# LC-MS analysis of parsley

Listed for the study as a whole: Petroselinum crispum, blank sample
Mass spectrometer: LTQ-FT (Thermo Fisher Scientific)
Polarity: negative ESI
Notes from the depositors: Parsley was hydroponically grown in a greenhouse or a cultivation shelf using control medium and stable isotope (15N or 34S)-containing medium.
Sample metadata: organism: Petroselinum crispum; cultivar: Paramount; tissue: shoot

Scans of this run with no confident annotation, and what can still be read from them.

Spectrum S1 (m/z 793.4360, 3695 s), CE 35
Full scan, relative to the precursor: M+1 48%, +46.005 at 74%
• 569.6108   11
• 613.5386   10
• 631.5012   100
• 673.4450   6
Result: Ion formula C42H65O14-; adduct and structure open. This scan alone may not settle the call. Much of the strong signal is not assigned to this ion.

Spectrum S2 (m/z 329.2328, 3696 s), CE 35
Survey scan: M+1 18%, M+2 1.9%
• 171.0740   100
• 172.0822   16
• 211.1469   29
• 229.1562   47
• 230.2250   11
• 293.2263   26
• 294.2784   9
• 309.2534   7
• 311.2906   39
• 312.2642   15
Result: Tentative composition C18H33O5-. Much of the strong signal is not assigned to this ion.

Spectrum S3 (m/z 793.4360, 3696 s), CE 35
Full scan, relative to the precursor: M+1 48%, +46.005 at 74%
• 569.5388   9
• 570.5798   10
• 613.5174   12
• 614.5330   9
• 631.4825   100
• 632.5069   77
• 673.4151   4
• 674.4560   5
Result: Ion formula C42H65O14-; adduct and structure open. This scan alone may not settle the call. Much of the strong signal is not assigned to this ion.

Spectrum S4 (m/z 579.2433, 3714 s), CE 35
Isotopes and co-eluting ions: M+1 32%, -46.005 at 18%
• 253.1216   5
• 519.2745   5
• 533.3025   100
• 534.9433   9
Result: Tentative composition C29H39O12-. This scan alone may not settle the call. Much of the strong signal is not assigned to this ion.

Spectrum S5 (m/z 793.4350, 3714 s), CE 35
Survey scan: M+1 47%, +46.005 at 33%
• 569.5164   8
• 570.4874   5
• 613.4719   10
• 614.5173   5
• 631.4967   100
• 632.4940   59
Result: Ion formula C42H65O14-; adduct and structure open. This scan alone may not settle the call. Much of the strong signal is not assigned to this ion.

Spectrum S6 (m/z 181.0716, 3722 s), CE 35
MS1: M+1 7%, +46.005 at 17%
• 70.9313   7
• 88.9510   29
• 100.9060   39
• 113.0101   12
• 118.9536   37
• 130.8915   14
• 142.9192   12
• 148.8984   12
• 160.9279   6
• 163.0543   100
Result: Tentative composition C6H13O6-. Much of the strong signal is not assigned to this ion.

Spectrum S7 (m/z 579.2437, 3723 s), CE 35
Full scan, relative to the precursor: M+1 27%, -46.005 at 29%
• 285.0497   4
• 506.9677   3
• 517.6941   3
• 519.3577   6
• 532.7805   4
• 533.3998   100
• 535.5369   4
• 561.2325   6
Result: Tentative composition C29H39O12-. This scan alone may not settle the call. Much of the strong signal is not assigned to this ion.

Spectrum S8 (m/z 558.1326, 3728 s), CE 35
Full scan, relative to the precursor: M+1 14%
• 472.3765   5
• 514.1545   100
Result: Formula candidates: C18H29N3O15P- 0.38.

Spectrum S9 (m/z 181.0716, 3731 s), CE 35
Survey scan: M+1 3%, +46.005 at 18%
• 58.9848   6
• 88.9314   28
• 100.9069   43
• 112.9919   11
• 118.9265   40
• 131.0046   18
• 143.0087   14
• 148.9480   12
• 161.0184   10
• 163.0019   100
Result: Tentative composition C6H13O6-. Much of the strong signal is not assigned to this ion.

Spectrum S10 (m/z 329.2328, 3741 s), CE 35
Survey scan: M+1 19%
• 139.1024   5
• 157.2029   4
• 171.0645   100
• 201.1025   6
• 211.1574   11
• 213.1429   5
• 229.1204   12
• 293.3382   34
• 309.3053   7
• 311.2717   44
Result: Tentative composition C18H33O5-. This scan alone may not settle the call. Much of the strong signal is not assigned to this ion.

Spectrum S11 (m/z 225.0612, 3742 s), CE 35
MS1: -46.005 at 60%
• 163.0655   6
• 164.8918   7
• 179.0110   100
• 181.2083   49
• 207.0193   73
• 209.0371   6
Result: Ion formula C7H13O8-; adduct and structure open. This scan alone may not settle the call. Much of the strong signal is not assigned to this ion.

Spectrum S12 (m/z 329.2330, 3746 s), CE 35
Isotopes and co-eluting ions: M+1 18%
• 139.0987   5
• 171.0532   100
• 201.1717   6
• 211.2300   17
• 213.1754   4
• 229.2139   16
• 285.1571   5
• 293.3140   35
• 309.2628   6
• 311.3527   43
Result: Tentative composition C18H33O5-. Much of the strong signal is not assigned to this ion.

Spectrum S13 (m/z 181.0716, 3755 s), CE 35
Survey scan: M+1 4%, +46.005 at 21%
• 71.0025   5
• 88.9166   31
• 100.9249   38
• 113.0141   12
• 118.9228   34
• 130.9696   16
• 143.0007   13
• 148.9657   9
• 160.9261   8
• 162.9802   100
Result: Tentative composition C6H13O6-. Much of the strong signal is not assigned to this ion.

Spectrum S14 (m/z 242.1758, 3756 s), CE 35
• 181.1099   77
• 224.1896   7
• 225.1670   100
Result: Tentative composition C13H24NO3-. This scan alone may not settle the call. Much of the strong signal is not assigned to this ion.

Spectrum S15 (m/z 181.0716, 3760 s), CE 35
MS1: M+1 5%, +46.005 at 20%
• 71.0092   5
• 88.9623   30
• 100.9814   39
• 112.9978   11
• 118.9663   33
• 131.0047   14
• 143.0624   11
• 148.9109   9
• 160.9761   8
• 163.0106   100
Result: Tentative composition C6H13O6-. Much of the strong signal is not assigned to this ion.

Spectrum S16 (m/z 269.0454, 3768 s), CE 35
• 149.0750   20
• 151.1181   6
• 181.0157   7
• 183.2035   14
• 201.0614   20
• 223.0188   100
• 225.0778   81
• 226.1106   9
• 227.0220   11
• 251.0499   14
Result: Tentative composition C15H9O5-. Much of the strong signal is not assigned to this ion.

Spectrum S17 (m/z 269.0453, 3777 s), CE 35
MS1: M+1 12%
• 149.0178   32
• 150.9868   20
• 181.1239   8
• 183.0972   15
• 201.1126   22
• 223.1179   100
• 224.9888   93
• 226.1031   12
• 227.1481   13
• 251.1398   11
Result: Tentative composition C15H9O5-. This scan alone may not settle the call. Much of the strong signal is not assigned to this ion.

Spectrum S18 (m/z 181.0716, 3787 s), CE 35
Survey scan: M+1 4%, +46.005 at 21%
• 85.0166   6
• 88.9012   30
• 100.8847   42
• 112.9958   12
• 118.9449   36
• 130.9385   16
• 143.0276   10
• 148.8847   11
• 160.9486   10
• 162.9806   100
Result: Tentative composition C6H13O6-. Much of the strong signal is not assigned to this ion.

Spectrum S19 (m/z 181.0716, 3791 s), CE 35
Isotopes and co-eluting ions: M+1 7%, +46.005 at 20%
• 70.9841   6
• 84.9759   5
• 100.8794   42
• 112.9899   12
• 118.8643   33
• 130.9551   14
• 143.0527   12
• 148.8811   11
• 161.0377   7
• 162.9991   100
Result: Tentative composition C6H13O6-. This scan alone may not settle the call. Much of the strong signal is not assigned to this ion.

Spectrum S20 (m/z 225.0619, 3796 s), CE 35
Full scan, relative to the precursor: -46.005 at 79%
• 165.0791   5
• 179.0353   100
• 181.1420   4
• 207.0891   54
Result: Tentative composition C7H13O8-. This ion alone may not settle the call. Much of the strong signal is not assigned to this ion.

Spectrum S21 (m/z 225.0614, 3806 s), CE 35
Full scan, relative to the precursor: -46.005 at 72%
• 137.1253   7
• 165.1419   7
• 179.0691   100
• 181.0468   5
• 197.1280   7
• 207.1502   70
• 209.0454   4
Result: Tentative composition C7H13O8-. This ion alone may not settle the call. Much of the strong signal is not assigned to this ion.

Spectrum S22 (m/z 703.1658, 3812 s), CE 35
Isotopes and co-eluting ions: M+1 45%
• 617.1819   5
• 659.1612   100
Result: Formula candidates: C47H25F2N2OS- 0.10.

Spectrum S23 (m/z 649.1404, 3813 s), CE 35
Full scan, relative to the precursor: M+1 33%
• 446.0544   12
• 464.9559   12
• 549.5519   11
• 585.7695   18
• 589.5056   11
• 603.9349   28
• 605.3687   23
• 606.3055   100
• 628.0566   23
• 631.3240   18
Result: Tentative composition C29H29O17-. Much of the strong signal is not assigned to this ion.

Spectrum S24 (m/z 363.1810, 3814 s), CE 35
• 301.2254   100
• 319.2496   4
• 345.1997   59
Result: Tentative composition C20H27O6-. Much of the strong signal is not assigned to this ion.

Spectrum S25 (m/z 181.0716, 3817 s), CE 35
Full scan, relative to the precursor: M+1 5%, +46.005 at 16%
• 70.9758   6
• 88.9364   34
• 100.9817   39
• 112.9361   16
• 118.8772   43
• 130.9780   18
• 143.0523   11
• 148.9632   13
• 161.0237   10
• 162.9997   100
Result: Tentative composition C6H13O6-. Much of the strong signal is not assigned to this ion.

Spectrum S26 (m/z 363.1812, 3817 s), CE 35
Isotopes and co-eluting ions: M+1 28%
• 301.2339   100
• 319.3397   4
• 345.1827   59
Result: Tentative composition C20H27O6-. Much of the strong signal is not assigned to this ion.

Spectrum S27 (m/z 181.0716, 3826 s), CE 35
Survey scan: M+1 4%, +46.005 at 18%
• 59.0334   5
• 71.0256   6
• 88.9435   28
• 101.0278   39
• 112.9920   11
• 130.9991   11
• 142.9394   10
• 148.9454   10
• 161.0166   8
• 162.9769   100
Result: Tentative composition C6H13O6-. Much of the strong signal is not assigned to this ion.

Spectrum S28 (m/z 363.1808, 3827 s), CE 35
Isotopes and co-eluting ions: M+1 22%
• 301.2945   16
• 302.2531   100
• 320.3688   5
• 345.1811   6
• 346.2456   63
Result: Ion formula C20H27O6-; adduct and structure open. This scan alone may not settle the call. Much of the strong signal is not assigned to this ion.

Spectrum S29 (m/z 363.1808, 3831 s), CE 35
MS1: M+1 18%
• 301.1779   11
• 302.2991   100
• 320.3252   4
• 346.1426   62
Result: Tentative composition C20H27O6-. Much of the strong signal is not assigned to this ion.

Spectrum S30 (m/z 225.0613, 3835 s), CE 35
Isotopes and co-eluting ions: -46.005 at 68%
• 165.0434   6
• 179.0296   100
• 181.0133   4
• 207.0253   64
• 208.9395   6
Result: Tentative composition C7H13O8-. This ion alone may not settle the call. Much of the strong signal is not assigned to this ion.

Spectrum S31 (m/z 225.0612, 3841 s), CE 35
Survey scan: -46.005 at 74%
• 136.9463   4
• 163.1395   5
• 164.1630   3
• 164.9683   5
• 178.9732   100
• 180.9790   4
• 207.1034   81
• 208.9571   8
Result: Ion formula C7H13O8-; adduct and structure open. This scan alone may not settle the call. Much of the strong signal is not assigned to this ion.

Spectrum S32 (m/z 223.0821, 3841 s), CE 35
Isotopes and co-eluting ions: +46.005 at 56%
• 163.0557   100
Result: Ion C8H15O7-, likely [M-H]- of C8H16O7; structure open. Much of the strong signal is not assigned to this ion.

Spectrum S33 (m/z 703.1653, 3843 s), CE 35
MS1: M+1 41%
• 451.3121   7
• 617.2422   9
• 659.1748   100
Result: Tentative composition C36H31O15-. This scan alone may not settle the call.
Peak assignments: m/z 659.1748 C35H31O13- (CO2 lost)

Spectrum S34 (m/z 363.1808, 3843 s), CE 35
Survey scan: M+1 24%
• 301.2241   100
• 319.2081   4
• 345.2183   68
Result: Tentative composition C20H27O6-. This scan alone may not settle the call. Much of the strong signal is not assigned to this ion.
